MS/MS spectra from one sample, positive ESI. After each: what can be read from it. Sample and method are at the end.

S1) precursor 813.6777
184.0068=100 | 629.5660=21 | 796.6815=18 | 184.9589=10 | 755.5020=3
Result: Ion formula probably C47H94N2O6P+. A better scan would help confirm this. RT 53.1 min.

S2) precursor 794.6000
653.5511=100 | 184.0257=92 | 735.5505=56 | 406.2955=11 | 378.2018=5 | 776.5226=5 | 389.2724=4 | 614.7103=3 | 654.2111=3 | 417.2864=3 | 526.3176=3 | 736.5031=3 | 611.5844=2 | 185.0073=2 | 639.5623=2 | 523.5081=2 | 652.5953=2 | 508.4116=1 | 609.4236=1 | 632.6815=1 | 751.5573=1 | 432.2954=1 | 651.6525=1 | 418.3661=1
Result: Ion formula probably C46H85NO7P+. A better scan would help confirm this. RT 53.3 min.

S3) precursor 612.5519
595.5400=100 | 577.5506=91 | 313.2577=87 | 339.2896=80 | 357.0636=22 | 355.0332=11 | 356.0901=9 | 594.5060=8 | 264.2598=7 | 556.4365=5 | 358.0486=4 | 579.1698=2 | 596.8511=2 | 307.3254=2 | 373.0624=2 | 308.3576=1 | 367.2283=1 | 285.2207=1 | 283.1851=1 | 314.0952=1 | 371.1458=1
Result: The ion is C37H74NO5+. Much of the strong signal is not assigned to this ion. RT 53.3 min.

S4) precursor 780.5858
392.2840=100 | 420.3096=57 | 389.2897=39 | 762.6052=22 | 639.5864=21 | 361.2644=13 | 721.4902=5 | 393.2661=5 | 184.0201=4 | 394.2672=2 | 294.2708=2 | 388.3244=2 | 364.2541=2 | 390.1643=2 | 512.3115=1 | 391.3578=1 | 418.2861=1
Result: The ion is C45H83NO7P+. A better scan would help confirm this. RT 53.3 min.

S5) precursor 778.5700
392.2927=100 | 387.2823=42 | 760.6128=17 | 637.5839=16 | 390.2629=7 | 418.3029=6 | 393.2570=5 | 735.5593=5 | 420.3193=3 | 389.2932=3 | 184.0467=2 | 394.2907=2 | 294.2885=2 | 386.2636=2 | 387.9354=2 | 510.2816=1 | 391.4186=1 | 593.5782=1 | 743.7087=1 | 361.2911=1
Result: Ion formula probably C45H81NO7P+. RT 52.8 min.
Peak formulas, by exact mass: 390.2629 = C23H36NO4+; 392.2927 = C27H38NO+; 393.2570 = C30H33+

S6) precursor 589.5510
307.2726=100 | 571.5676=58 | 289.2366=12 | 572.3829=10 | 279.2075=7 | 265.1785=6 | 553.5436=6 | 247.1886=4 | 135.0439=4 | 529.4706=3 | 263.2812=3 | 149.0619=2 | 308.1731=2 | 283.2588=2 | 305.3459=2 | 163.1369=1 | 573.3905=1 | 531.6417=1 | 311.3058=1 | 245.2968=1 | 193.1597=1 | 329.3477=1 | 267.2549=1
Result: The ion is C39H73O3+. A better scan would help confirm this. Much of the strong signal is not assigned to this ion. RT 53.3 min.

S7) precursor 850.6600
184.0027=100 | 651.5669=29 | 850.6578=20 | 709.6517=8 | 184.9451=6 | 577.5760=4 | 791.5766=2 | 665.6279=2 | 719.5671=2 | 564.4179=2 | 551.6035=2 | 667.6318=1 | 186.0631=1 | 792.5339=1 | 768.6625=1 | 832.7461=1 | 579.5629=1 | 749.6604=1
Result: Ion formula probably C50H93NO7P+. A better scan would help confirm this. RT 52.9 min.

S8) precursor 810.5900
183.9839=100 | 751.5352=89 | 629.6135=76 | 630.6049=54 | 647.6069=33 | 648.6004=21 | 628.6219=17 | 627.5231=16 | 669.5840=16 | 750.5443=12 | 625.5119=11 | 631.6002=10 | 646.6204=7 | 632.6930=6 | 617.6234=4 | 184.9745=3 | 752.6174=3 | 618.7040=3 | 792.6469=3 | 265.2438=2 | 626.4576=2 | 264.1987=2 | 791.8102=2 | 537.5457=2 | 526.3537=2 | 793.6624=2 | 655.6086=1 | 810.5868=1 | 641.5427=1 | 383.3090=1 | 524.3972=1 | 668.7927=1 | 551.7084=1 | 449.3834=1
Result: Ion formula probably C46H85NO8P+. A better scan would help confirm this. RT 53.3 min.

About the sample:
Species: Homo sapiens
Mass spectrometer: LTQ Orbitrap Velos
Preparation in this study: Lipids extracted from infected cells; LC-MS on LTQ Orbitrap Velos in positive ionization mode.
Run details: strain: 2B4; method: lipidomics, positive ionization, LTQ Orbitrap Velos; time: 0 h post-infection; treatment: mock infection; material: cells; dose: MOI 5
Title: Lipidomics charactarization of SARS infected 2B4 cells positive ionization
Tags: proteomics
Repository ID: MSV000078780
